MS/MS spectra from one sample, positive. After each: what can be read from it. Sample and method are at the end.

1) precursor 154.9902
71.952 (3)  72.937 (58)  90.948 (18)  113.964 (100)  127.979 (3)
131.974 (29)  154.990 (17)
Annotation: Likely inorganic or metal-containing ion. Elutes at 4.5 min.

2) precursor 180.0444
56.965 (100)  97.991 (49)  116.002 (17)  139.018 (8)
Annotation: Probably not a sample metabolite as such: calcium adduct ion, CaC6H10N3O+. Elutes at 4.5 min.

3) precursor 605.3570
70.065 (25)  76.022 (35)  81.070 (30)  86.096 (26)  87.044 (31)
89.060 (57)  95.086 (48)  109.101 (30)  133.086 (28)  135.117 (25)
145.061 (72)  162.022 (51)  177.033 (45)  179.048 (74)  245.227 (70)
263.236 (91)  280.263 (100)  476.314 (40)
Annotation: Losses from the precursor: C5H7NO3 to 476.314. Fragments with one fitting formula: 145.061 C5H9N2O3+, 135.117 C10H15+, 133.086 C6H13O3+, 109.101 C8H13+, 95.086 C7H11+, 89.060 C4H9O2+, 87.044 C4H7O2+, 86.096 C5H12N+, 81.070 C6H9+, 70.065 C4H8N+. Elutes at 4.5 min.

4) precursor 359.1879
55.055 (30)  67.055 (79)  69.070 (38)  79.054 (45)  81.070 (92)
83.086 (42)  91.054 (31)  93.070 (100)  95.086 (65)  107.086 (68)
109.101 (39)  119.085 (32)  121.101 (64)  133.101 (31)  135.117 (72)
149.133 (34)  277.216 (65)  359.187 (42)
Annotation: Candidate ion formulas, none certain: C18H31O5S+ 0.25; C21H28ClN2O+ 0.13. Fragments with one fitting formula: 149.133 C11H17+, 135.117 C10H15+, 133.101 C10H13+, 121.101 C9H13+, 119.085 C9H11+, 109.101 C8H13+, 107.086 C8H11+, 95.086 C7H11+, 93.070 C7H9+, 91.054 C7H7+, 83.086 C6H11+, 81.070 C6H9+, 79.054 C6H7+, 69.070 C5H9+, 67.055 C5H7+, 55.055 C4H7+. Elutes at 4.5 min.

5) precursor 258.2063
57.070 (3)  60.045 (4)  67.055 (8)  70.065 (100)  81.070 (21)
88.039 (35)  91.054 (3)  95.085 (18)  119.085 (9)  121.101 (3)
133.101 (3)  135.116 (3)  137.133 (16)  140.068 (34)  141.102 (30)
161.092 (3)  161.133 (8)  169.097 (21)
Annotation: C14H28NO3+; most likely C14H27NO3 as [M+H]+. No structure assigned. Elutes at 4.5 min.
Annotated peaks: 67.055 C5H7+; 70.065 C4H8N+; 81.070 C6H9+; 88.039 C3H6NO2+; 95.085 C7H11+; 119.085 C9H11+; 137.133 C10H17+; 161.133 C12H17+
Chance of each structure for C14H27NO3 [M+H]+: CCCCCCCCC=CCNC(CO)C(=O)O (7%); CCCCCC=CCCCNC(C(=O)O)C(C)O (3%); not listed (90%)

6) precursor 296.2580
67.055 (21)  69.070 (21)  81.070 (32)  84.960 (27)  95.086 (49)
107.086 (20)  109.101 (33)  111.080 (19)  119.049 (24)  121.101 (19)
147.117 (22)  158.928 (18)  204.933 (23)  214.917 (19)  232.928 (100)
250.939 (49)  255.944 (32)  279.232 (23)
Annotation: Ion formula C18H34NO2+; adduct and structure open. Elutes at 4.5 min.
Annotated peaks: 67.055 C5H7+; 69.070 C5H9+; 81.070 C6H9+; 95.086 C7H11+; 107.086 C8H11+; 109.101 C8H13+; 111.080 C7H11O+; 119.049 C8H7O+; 121.101 C9H13+; 147.117 C11H15+; 279.232 C18H31O2+

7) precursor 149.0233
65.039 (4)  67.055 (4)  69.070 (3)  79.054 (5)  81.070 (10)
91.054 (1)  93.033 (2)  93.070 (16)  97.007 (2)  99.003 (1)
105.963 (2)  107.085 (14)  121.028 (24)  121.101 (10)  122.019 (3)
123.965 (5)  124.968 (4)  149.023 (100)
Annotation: Ion formula C8H5O3+; adduct and structure open. Elutes at 4.6 min.

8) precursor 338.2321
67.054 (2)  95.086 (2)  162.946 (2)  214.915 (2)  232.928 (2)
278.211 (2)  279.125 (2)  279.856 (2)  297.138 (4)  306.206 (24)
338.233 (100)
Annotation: Tentative composition C19H32NO4+. Elutes at 4.6 min.
Annotated peaks: 67.054 C5H7+; 95.086 C7H11+; 278.211 C17H28NO2+; 306.206 C18H28NO3+; 338.233 C19H32NO4+ precursor
Chance of each structure for C19H31NO4 [M+H]+: C=C1CCCC2(C)CC3OC(=O)C(CNCC(OC)OC)C3CC12 (16%); COC1OC2OC3(CC4CCC5CCN4CC5)C(O)CC(C2C)C13 (4%); not listed (80%)

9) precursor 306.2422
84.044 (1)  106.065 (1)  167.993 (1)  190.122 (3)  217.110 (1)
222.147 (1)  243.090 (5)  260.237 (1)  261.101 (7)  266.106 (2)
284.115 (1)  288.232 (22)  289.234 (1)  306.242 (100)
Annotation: Tentative composition C19H32NO2+. Elutes at 4.6 min.
Annotated peaks: 190.122 C12H16NO+; 260.237 C18H30N+; 288.232 C19H30NO+; 306.242 C19H32NO2+ precursor

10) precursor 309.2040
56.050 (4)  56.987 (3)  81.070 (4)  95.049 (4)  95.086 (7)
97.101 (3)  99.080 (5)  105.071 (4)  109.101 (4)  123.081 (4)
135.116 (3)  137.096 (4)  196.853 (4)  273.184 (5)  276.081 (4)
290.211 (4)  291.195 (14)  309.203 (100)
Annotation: Losses from the precursor: H2O to 291.195. Fragments with one fitting formula: 109.101 C8H13+, 99.080 C6H11O+, 97.101 C7H13+, 95.086 C7H11+, 95.049 C6H7O+, 81.070 C6H9+, 56.050 C3H6N+. Elutes at 4.6 min.

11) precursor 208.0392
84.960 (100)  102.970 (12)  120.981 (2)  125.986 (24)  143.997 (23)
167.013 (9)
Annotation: Probably not a sample metabolite as such: calcium adduct ion, CaC7H10N3O2+. Elutes at 4.6 min.

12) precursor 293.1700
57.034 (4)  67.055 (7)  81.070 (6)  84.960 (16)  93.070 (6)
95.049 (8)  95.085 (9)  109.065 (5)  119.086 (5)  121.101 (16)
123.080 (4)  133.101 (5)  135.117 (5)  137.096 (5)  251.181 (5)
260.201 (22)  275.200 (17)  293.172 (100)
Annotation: Fragments with one fitting formula: 135.117 C10H15+, 121.101 C9H13+, 119.086 C9H11+, 109.065 C7H9O+, 95.085 C7H11+, 95.049 C6H7O+, 93.070 C7H9+, 81.070 C6H9+, 67.055 C5H7+, 57.034 C3H5O+. Elutes at 4.6 min.

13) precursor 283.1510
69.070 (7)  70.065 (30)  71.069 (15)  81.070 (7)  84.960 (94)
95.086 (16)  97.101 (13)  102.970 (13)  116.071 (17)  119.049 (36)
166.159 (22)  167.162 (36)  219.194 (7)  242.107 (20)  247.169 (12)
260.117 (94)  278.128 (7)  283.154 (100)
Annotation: Fragments with one fitting formula: 116.071 C5H10NO2+, 97.101 C7H13+, 95.086 C7H11+, 81.070 C6H9+, 70.065 C4H8N+, 69.070 C5H9+. Elutes at 4.6 min.

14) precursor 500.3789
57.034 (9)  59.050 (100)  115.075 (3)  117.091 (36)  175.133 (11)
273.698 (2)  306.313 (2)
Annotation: [M+NH4]+ of C24H50O9, probably PPG (8), CC(O)COC(C)COC(C)COC(C)COC(C)COC(C)COC(C)COC(C)CO. Elutes at 4.6 min.
Annotated peaks: 57.034 C3H5O+; 59.050 C3H7O+; 117.091 C6H13O2+; 175.133 C9H19O3+
Chance of each structure for C24H50O9 [M+NH4]+: PPG (8), CC(O)COC(C)COC(C)COC(C)COC(C)COC(C)COC(C)COC(C)CO (72%); CC(O)COC(C)COC(C)COC(C)COCC(C)OCC(C)OCC(C)OCC(C)O (6%); not listed (22%)

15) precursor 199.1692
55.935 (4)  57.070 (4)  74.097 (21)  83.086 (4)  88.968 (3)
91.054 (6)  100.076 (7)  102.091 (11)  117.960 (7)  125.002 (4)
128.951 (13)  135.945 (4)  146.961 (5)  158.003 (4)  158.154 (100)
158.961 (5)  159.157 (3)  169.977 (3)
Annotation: C12H23O2+; most likely C12H22O2 as [M+H]+. No structure assigned. Much of the strong signal is not assigned to this ion. Elutes at 4.7 min.

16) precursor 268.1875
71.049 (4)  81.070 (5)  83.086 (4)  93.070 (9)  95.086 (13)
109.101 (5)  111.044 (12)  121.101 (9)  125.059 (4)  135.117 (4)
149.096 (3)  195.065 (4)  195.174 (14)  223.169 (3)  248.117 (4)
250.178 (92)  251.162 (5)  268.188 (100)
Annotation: Candidate ion formulas, none certain: C13H27NNaO3+ 0.26. Losses from the precursor: H2O to 250.178. Elutes at 4.7 min.

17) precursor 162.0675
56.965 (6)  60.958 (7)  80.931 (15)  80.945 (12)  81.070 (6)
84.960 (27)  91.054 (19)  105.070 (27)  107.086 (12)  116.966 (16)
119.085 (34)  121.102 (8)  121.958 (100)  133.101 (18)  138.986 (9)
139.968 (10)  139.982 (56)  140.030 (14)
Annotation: Fragments with one fitting formula: 105.070 C8H9+, 91.054 C7H7+, 81.070 C6H9+. Elutes at 4.7 min.

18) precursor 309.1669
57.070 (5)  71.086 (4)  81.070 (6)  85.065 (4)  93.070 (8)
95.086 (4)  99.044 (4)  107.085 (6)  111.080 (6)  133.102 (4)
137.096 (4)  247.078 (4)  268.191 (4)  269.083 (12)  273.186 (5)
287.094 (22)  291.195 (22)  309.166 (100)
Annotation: Tentative composition C15H26NaO5+. This ion alone may not settle the call. Elutes at 4.7 min.

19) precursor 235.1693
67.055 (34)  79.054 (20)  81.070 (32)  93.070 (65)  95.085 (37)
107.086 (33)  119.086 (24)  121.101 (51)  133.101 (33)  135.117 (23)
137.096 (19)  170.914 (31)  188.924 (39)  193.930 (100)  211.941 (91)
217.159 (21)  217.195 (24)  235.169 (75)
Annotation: Ion formula C15H23O2+; adduct and structure open. Elutes at 4.7 min.
Annotated peaks: 67.055 C5H7+; 79.054 C6H7+; 81.070 C6H9+; 93.070 C7H9+; 95.085 C7H11+; 107.086 C8H11+; 119.086 C9H11+; 121.101 C9H13+; 133.101 C10H13+; 135.117 C10H15+; 137.096 C9H13O+; 217.159 C15H21O+; 235.169 C15H23O2+ precursor

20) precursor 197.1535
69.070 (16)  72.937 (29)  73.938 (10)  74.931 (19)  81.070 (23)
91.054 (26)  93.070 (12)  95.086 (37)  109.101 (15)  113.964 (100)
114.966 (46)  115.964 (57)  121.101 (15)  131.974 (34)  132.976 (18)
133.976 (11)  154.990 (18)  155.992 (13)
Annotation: Tentative composition C12H21O2+. Much of the strong signal is not assigned to this ion. Elutes at 4.7 min.

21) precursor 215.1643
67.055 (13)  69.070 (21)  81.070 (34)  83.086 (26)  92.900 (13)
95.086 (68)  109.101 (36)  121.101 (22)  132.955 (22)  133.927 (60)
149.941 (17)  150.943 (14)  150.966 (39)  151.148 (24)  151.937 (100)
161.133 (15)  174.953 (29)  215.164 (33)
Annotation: C12H23O3+; most likely C12H22O3 as [M+H]+. No structure assigned. Much of the strong signal is not assigned to this ion. Elutes at 4.7 min.

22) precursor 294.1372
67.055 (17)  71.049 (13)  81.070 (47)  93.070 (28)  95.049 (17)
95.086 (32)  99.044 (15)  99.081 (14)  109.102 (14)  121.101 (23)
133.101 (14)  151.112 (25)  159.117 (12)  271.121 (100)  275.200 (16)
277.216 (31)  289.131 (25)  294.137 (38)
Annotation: Fragments with one fitting formula: 159.117 C12H15+, 151.112 C10H15O+, 133.101 C10H13+, 121.101 C9H13+, 109.102 C8H13+, 99.081 C6H11O+, 99.044 C5H7O2+, 95.086 C7H11+, 95.049 C6H7O+, 93.070 C7H9+, 81.070 C6H9+, 71.049 C4H7O+, 67.055 C5H7+. Elutes at 4.7 min.

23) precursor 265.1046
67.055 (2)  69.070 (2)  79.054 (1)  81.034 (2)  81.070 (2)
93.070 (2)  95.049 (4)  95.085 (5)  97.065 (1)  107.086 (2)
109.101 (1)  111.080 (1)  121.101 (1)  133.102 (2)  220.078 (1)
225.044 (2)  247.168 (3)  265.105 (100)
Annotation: Tentative composition C12H18NaO5+. A better scan would help confirm this. Elutes at 4.7 min.
Annotated peaks: 67.055 C5H7+; 69.070 C5H9+; 79.054 C6H7+; 81.034 C5H5O+; 81.070 C6H9+; 93.070 C7H9+; 95.049 C6H7O+; 95.085 C7H11+; 97.065 C6H9O+; 107.086 C8H11+; 109.101 C8H13+; 111.080 C7H11O+; 121.101 C9H13+; 133.102 C10H13+; 265.105 C12H18NaO5+ precursor

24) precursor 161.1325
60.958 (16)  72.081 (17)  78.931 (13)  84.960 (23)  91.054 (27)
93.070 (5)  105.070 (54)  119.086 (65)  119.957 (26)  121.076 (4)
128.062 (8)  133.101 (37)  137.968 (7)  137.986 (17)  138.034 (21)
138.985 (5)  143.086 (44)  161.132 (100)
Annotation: Ion formula C12H17+; adduct and structure open. Elutes at 4.7 min.

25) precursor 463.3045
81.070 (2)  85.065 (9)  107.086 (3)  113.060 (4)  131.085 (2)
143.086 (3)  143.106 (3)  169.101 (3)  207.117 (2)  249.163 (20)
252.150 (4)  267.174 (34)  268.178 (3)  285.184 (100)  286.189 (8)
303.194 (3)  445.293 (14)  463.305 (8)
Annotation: C27H43O6+; most likely C27H42O6 as [M+H]+. No structure assigned. Elutes at 4.7 min.
Annotated peaks: 85.065 C5H9O+; 285.184 C19H25O2+; 463.305 C27H43O6+ precursor

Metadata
Organism: Mus musculus
Instrument: Q Exactive
This injection: method: C18 reverse phase, positive mode, Q Exactive; extract: methanol-water (4:1); treatment: control (no sleep deprivation); material: serum; strain: C57BL/6N; health: healthy
Title: ONR Primary - plasma
Repository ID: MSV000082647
